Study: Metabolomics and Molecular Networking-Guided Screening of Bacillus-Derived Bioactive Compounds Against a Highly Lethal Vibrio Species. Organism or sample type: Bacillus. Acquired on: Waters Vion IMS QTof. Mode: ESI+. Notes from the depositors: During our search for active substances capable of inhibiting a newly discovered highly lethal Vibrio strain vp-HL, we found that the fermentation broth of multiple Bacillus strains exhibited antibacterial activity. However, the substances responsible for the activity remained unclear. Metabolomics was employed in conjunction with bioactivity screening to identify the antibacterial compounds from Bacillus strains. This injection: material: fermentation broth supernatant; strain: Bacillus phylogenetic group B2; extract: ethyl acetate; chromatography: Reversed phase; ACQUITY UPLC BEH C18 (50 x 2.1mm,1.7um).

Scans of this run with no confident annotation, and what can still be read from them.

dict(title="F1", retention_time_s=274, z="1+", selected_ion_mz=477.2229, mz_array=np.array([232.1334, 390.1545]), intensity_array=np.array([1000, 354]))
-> Ion C24H33N2O8+, likely [M+H]+ of C24H32N2O8; structure open. This scan alone may not settle the call.
Fragment ions: 390.1545 C20H24NO7+ (C4H9NO lost) | 232.1334 C14H18NO2+
Candidates, with the chance of each: CC(=O)C(C)NC1CC(=O)OC1C(O)C(=O)NC(CC(C)C)C1Cc2cccc(O)c2C(=O)O1 as [M+H]+ (0.10) | CCCC(=O)NC1CC(=O)OC1C(O)C(=O)NC(CC(C)C)C1Cc2cccc(O)c2C(=O)O1 as [M+H]+ (in silico) (0.05) | CC(C)CC(NC(=O)C(O)C(O)C1CC(=O)OC(C)(O)C(C)N1)C1Cc2cccc(O)c2C(=O)O1 as [M+H-H2O]+ (0.03) | none of these (0.82)

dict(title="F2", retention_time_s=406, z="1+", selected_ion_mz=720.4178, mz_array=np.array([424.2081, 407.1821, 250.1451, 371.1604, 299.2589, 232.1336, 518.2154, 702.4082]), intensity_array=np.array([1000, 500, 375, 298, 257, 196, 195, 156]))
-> Tentative composition C36H58N5O10+.
Fragment ions: 702.4082 C36H56N5O9+ (H2O lost) | 518.2154 C25H32N3O9+ | 424.2081 C20H30N3O7+ | 407.1821 C20H27N2O7+ | 371.1604 C20H23N2O5+ | 299.2589 C18H35O3+ | 250.1451 C14H20NO3+ | 232.1336 C14H18NO2+
Candidates for C36H54N4O10 [M+NH4]+, with the chance of each: Lipoamicoumacin A, CC(C)CCCCCCCCC(=O)NC(CC(N)=O)C(=O)NC1CC(=O)OC1C(O)C(=O)NC(CC(C)C)C1Cc2cccc(O)c2C(=O)O1 (0.16) | none of these (0.84)

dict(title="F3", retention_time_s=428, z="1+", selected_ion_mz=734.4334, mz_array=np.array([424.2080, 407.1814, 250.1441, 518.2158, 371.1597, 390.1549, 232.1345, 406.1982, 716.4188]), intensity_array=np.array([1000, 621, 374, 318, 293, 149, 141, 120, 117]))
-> Tentative composition C37H60N5O10+.
Fragment ions: 716.4188 C37H58N5O9+ (H2O lost) | 518.2158 C25H32N3O9+ | 424.2080 C20H30N3O7+ | 407.1814 C20H27N2O7+ | 406.1982 C20H28N3O6+ | 371.1597 C20H23N2O5+ | 250.1441 C14H20NO3+ | 232.1345 C14H18NO2+
Candidates for C37H56N4O10 [M+NH4]+, with the chance of each: Lipoamicoumacin B, CCC(C)CCCCCCCCC(=O)NC(CC(N)=O)C(=O)NC1CC(=O)OC1C(O)C(=O)NC(CC(C)C)C1Cc2cccc(O)c2C(=O)O1 (0.22) | Lipoamicoumacin C, CC(C)CCCCCCCCC(=O)NC(CCC(N)=O)C(=O)NC1CC(=O)OC1C(O)C(=O)NC(CC(C)C)C1Cc2cccc(O)c2C(=O)O1 (0.04) | none of these (0.74)

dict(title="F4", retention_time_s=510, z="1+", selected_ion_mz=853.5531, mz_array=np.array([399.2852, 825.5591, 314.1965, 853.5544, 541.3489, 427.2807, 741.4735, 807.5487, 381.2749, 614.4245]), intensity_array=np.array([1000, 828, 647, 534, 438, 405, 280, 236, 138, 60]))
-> Neutral losses: CO to 825.5591, CH2O2 to 807.5487. No formula scored well. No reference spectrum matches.

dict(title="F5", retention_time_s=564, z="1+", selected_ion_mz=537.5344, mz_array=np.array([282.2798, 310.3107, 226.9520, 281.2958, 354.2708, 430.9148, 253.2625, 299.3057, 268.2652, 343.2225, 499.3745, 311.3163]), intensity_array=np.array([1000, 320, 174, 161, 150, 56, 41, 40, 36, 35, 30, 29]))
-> Ion C34H69N2O2+, likely [M+H]+ of C34H68N2O2; structure open. Class: Fatty Acyls.
Fragment ions: 310.3107 C20H40NO+ | 282.2798 C18H36NO+ | 281.2958 C18H37N2+ | 253.2625 C16H33N2+
Candidates for C34H68N2O2 [M+H]+, with the chance of each: N-[2-(hexadecanoylamino)ethyl]hexadecanamide, CCCCCCCCCCCCCCCC(=O)NCCNC(=O)CCCCCCCCCCCCCCC (0.30) | CCCCCCCCCCCCCCCCCC(=O)NCCNC(=O)CCCCCCCCCCCCC (in silico) (0.04) | none of these (0.66)
